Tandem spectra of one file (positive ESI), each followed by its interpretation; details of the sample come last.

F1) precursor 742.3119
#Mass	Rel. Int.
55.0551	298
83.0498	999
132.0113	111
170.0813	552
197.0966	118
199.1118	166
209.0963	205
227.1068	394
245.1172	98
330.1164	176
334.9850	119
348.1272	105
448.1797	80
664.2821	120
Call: By mass alone: 83.0498 C5H7O+, 55.0551 C4H7+. tR 367 s.

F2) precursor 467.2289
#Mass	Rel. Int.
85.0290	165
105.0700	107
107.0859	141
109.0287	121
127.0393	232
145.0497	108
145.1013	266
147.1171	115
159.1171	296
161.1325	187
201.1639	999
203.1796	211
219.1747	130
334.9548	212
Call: Composition C24H35O9+; not identified further. A better scan would help confirm this. tR 354 s.

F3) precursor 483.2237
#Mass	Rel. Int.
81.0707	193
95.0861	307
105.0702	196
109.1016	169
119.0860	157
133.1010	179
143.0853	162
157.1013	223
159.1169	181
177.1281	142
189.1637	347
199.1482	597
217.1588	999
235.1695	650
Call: Mass differences fit C12H20O10 to 159.1169. Main product ions: 235.1695 C15H23O2+, 217.1588 C15H21O+, 199.1482 C15H19+. C24H35O10+; most likely C24H34O10 as [M+H]+. No structure assigned. Likely class: Prenol lipids. tR 365 s.

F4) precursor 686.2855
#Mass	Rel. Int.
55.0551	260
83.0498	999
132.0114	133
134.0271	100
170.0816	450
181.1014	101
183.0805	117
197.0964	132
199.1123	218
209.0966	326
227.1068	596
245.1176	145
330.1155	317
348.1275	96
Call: By mass alone: 170.0816 C8H12NO3+, 83.0498 C5H7O+, 55.0551 C4H7+. tR 350 s.

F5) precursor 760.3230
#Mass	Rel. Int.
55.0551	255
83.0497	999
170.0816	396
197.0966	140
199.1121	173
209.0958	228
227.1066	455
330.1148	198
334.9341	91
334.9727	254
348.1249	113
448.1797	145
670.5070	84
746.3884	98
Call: By mass alone: 170.0816 C8H12NO3+, 83.0497 C5H7O+, 55.0551 C4H7+. tR 353 s.

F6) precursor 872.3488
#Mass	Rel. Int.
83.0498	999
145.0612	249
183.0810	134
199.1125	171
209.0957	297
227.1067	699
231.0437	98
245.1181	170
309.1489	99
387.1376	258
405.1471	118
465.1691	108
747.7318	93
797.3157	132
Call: Mass differences fit C2H5NO2 to 797.3157. Ion formula probably C38H59NNaO20+. Another ion of the same compound would help confirm this. tR 359 s.

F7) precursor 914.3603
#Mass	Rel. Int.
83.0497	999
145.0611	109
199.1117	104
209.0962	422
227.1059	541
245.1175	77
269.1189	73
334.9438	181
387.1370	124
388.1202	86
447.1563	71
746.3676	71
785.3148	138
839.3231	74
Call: By mass alone: 145.0611 C5H9N2O3+, 83.0497 C5H7O+. tR 349 s.

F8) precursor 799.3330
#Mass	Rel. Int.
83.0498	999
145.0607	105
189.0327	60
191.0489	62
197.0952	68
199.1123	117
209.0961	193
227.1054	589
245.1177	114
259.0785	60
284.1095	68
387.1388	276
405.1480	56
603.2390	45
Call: By mass alone: 145.0607 C5H9N2O3+, 83.0498 C5H7O+. tR 345 s.

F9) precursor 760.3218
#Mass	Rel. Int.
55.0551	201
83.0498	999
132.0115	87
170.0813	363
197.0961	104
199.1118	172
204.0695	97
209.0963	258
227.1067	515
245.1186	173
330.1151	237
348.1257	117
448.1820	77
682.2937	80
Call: By mass alone: 83.0498 C5H7O+, 55.0551 C4H7+. tR 346 s.

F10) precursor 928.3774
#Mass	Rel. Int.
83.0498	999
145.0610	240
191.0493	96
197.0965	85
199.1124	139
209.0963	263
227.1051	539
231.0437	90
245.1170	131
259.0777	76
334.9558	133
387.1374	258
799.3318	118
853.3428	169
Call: By mass alone: 145.0610 C5H9N2O3+, 83.0498 C5H7O+. tR 356 s.

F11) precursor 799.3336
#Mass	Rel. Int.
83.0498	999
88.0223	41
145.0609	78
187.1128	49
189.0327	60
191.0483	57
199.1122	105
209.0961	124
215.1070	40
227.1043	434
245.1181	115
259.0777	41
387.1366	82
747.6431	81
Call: By mass alone: 145.0609 C5H9N2O3+, 83.0498 C5H7O+. tR 367 s.

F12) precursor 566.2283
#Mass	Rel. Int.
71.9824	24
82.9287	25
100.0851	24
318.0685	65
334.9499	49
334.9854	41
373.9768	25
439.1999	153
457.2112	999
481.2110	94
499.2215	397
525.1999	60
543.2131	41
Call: Formula candidates: C33H32N3O6+ 0.11. tR 345 s.

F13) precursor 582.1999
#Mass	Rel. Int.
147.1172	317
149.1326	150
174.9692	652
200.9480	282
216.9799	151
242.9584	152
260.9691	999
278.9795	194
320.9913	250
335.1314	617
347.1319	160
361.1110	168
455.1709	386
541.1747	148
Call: By mass alone: 149.1326 C11H17+, 147.1172 C11H15+. tR 359 s.

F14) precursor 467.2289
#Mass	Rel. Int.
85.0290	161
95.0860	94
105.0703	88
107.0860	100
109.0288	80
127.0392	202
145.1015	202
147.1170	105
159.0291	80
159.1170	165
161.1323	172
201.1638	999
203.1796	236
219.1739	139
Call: Composition C24H35O9+; not identified further. A better scan would help confirm this. tR 353 s.

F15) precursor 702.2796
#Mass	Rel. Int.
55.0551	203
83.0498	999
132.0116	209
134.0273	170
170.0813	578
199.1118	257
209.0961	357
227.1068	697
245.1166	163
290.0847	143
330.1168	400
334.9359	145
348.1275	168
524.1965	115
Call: Formula candidates: C32H48NO14S+ 0.71. Under C32H48NO14S+: assigned ions: 227.1068 C15H15O2+, 83.0498 C5H7O+. tR 351 s.

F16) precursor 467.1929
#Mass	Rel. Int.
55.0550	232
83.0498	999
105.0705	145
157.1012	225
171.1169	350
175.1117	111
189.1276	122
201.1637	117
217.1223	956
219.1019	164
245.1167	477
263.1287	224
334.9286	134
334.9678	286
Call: Ion formula probably C23H31O10+. Another ion of the same compound would help confirm this. tR 362 s.

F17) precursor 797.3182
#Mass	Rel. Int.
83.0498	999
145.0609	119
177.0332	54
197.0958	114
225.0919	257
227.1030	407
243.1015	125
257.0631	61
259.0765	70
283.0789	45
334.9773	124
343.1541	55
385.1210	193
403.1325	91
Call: By mass alone: 145.0609 C5H9N2O3+, 83.0498 C5H7O+. tR 363 s.

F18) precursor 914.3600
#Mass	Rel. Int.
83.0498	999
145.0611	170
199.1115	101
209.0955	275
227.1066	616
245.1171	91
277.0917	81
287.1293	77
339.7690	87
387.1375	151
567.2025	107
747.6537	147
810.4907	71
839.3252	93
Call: By mass alone: 145.0611 C5H9N2O3+, 83.0498 C5H7O+. tR 367 s.

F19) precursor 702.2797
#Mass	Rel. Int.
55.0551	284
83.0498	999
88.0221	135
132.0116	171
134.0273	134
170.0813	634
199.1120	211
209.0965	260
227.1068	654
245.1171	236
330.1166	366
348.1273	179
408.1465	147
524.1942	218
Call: Formula candidates: C32H48NO14S+ 0.71. Under C32H48NO14S+: fragment formulas: 227.1068 C15H15O2+, 83.0498 C5H7O+. tR 347 s.

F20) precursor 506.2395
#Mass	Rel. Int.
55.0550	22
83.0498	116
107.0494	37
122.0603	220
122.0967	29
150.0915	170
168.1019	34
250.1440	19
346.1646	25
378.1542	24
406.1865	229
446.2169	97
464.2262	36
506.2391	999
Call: Ion formula probably C26H36NO9+. A better scan would help confirm this. tR 346 s.

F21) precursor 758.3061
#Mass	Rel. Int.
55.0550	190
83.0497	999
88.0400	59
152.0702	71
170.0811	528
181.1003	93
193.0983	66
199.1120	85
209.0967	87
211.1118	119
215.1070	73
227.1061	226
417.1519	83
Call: By mass alone: 88.0400 C3H6NO2+, 83.0497 C5H7O+, 55.0550 C4H7+. tR 361 s.

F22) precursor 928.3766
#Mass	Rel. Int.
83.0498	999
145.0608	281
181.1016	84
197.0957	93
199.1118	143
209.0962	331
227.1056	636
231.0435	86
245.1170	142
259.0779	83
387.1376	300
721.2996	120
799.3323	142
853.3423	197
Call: Mass differences fit C2H5NO2 to 853.3423, C5H7NO3 to 799.3323. By mass alone: 145.0608 C5H9N2O3+, 83.0498 C5H7O+. tR 357 s.

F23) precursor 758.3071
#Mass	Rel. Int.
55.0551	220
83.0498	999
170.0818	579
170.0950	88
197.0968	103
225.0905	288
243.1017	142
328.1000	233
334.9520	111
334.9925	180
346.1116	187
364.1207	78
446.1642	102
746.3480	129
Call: By mass alone: 170.0818 C8H12NO3+, 83.0498 C5H7O+, 55.0551 C4H7+. tR 364 s.

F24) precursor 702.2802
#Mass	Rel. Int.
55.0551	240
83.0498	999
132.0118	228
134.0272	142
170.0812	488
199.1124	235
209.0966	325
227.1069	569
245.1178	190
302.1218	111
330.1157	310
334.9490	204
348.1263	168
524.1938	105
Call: Formula candidates: C32H48NO14S+ 0.57. Under C32H48NO14S+: assigned ions: 330.1157 C18H20NO3S+, 227.1069 C15H15O2+, 209.0966 C15H13O+, 170.0812 C8H12NO3+, 83.0498 C5H7O+, 55.0551 C4H7+. tR 349 s.

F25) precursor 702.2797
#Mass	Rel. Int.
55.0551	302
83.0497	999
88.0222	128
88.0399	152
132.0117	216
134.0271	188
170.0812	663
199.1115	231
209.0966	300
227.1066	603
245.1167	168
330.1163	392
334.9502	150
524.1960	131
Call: Formula candidates: C32H48NO14S+ 0.71. Under C32H48NO14S+: fragments: 330.1163 C18H20NO3S+, 227.1066 C15H15O2+, 209.0966 C15H13O+, 170.0812 C8H12NO3+, 83.0497 C5H7O+, 55.0551 C4H7+. tR 346 s.

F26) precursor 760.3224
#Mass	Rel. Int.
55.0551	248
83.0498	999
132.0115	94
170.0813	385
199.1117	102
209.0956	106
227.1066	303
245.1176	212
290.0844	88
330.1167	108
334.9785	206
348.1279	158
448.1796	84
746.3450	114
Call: By mass alone: 83.0498 C5H7O+, 55.0551 C4H7+. tR 366 s.

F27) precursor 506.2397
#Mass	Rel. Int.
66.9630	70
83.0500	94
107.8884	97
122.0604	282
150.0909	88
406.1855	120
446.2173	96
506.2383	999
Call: Mass differences fit C2H4O2 to 446.2173. Composition C26H36NO9+; not identified further. A better scan would help confirm this. tR 348 s.

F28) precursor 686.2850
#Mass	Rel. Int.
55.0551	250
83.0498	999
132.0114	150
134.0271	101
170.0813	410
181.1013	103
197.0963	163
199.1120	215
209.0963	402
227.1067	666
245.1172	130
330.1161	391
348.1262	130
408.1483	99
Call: By mass alone: 83.0498 C5H7O+, 55.0551 C4H7+. tR 351 s.

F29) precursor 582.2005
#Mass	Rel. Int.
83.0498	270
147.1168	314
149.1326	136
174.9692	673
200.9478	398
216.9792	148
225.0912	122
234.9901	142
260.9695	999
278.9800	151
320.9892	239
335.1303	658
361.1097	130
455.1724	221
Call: By mass alone: 149.1326 C11H17+, 147.1168 C11H15+, 83.0498 C5H7O+. tR 357 s.

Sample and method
Organism or sample type: Arnoglossum plantagineum
Acquired on: Orbitrap Fusion
Setting: botanical garden, adult live plants
Material: flower
Title: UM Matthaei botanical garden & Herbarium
Tags: Plant peptides
